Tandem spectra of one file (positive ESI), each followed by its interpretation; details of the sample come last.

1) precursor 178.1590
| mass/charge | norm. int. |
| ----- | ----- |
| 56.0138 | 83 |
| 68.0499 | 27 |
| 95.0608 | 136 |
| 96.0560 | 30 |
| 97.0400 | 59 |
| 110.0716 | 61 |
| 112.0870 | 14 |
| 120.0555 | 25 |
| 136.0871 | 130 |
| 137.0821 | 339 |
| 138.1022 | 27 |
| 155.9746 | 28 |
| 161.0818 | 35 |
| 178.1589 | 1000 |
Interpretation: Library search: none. No formula scored well. By mass alone: 68.0499 C4H6N+. Eluted at 655 s.

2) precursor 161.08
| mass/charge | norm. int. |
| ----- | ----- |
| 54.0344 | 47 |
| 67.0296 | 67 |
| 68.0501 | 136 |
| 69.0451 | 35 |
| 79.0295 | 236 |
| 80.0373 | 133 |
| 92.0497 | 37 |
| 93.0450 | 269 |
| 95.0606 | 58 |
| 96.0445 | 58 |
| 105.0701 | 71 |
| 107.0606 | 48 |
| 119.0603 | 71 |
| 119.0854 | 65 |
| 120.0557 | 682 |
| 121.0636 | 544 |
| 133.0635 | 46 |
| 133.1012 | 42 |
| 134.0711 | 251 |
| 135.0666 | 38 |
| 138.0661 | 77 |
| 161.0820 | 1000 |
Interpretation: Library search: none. No formula scored well. By mass alone: 107.0606 C6H7N2+, 96.0445 C5H6NO+, 95.0606 C5H7N2+, 93.0450 C5H5N2+, 92.0497 C6H6N+, 79.0295 C4H3N2+, 69.0451 C3H5N2+, 68.0501 C4H6N+, 67.0296 C3H3N2+, 54.0344 C3H4N+. Eluted at 658 s.

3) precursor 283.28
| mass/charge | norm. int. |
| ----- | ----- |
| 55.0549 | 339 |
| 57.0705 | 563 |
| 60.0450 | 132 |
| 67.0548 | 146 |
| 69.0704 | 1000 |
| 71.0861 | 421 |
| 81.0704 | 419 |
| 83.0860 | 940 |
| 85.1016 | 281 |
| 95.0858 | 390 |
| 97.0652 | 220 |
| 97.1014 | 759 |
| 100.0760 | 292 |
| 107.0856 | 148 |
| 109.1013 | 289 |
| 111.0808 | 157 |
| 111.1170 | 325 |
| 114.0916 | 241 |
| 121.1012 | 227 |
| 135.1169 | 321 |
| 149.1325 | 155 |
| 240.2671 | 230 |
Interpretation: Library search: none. No formula scored well. By mass alone: 83.0860 C6H11+, 81.0704 C6H9+, 71.0861 C5H11+, 69.0704 C5H9+, 67.0548 C5H7+, 60.0450 C2H6NO+, 57.0705 C4H9+, 55.0549 C4H7+. Eluted at 657 s.

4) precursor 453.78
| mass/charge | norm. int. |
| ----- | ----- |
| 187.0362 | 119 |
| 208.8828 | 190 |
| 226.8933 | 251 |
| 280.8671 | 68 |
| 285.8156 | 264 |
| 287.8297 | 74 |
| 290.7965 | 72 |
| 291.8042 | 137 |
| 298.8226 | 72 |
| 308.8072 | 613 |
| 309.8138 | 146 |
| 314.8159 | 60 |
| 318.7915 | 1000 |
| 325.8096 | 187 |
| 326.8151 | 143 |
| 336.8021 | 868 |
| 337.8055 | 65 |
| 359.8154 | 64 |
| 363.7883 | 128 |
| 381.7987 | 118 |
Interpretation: Likely inorganic or metal-containing ion. Eluted at 660 s.

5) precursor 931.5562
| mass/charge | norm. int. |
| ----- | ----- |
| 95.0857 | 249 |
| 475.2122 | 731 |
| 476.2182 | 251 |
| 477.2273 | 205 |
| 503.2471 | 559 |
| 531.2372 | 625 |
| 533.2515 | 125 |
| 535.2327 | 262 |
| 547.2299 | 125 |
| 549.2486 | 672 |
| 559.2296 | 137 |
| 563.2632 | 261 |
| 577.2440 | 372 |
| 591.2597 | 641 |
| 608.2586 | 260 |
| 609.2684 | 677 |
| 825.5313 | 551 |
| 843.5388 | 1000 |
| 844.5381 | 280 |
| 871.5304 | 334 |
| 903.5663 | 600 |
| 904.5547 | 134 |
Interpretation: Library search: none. No formula scored well. By mass alone: 95.0857 C7H11+. Eluted at 652 s.

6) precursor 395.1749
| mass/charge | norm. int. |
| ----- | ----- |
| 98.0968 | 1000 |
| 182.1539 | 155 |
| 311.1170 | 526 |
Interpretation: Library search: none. No formula scored well. By mass alone: 98.0968 C6H12N+. Eluted at 659 s.

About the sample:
Sample origin: Euphorbiaceae
Mass spectrometer: Q-Exactive Plus
Preparation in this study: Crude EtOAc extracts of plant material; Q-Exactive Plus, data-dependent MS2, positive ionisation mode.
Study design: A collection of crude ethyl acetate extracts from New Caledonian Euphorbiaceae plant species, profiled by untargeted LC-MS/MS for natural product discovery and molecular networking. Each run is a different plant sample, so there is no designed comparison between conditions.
Extract: ethyl acetate
Setting: New Caledonia
Material: plant crude extract
Method: Q-Exactive Plus, ddMS2, positive mode
Dataset: New Caledonian Euphorbiaceae part1
MassIVE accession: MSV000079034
